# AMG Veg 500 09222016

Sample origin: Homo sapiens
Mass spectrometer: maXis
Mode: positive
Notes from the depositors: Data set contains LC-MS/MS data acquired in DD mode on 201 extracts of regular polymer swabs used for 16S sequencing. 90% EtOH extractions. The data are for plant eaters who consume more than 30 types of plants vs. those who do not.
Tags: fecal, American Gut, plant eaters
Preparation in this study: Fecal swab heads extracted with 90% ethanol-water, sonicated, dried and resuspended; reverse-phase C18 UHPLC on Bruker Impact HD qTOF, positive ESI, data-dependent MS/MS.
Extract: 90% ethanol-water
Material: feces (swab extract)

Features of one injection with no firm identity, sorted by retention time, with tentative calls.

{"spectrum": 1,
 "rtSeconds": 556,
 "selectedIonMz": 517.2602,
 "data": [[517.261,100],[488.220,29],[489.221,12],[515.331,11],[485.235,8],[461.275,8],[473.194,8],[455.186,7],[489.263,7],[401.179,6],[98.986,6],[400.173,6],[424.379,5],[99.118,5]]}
Neutral losses: CH4O to 485.235. Low-mass fragments fit 99.118 C7H15+. No formula scored well. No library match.

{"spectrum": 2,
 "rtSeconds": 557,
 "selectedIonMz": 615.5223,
 "data": [[283.264,100,"C18H35O2+"],[227.202,83,"C14H27O2+"],[255.233,58,"C16H31O2+"],[284.266,16],[357.278,9],[256.237,8],[228.206,5],[613.335,4],[311.293,4],[229.202,3]]}
Ion formula probably C36H71O7+. Estimated probability 0.60.
Ranked candidates for C36H70O7 [M+H]+: 0.43 CCCCCCCCCCCCCCCC(=O)OCCOCCOCCOCCOC(=O)CCCCCCCCCCC; 0.57 none of these

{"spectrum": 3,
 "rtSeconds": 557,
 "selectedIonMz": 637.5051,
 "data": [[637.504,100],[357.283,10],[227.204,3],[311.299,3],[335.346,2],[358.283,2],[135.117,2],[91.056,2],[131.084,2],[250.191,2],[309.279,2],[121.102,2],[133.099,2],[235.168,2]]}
Low-mass fragments fit 135.117 C10H15+, 121.102 C9H13+. No formula scored well. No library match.
